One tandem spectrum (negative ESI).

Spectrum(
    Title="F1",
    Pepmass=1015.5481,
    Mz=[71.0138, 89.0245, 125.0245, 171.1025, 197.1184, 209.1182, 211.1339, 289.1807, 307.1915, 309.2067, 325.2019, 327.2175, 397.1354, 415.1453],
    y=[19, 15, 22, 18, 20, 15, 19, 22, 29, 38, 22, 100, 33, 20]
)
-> Small ions: 171.1025 C9H15O3-, 125.0245 C6H5O3-, 89.0245 C3H5O3-, 71.0138 C3H3O2-. Formula: undetermined. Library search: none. Collision energy 27.5.

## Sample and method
Source given for the study: Calliandra haematocephala
Mass spectrometer: Q Exactive
Title: Reference metabolome of Calliandra haematocephala, several tissues, redundant spectra removed
